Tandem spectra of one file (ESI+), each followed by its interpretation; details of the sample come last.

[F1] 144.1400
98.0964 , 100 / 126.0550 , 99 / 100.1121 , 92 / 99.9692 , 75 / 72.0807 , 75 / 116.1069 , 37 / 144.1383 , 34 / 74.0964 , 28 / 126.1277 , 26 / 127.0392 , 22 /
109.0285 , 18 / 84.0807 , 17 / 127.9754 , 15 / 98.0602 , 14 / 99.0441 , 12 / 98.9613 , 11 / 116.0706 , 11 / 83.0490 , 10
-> By mass alone: 126.1277 C8H16N+, 100.1121 C6H14N+, 98.0964 C6H12N+, 84.0807 C5H10N+, 74.0964 C4H12N+, 72.0807 C4H10N+. Retention time: 5.8 min.

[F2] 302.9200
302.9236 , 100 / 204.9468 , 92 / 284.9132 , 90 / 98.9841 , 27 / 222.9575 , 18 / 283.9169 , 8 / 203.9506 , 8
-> Likely inorganic or metal-containing ion. Retention time: 5.7 min.

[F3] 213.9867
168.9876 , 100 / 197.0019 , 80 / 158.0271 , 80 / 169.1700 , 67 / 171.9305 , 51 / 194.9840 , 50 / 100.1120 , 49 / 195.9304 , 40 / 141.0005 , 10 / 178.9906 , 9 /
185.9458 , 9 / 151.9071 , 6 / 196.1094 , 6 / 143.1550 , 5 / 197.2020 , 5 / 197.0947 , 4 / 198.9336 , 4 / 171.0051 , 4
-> Not annotated. Retention time: 5.6 min.

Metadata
Source given for the study: environmental samples
MS platform: LTQ Orbitrap Velos Pro
Preparation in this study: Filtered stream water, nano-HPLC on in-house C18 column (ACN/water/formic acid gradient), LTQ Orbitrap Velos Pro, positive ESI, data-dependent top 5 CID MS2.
Run details: time: day 0; health: hydraulic fracturing impacted; material: stream water; microcosm type: abiotic; treatment: DBNPA biocide; setting: Laurel stream
Project: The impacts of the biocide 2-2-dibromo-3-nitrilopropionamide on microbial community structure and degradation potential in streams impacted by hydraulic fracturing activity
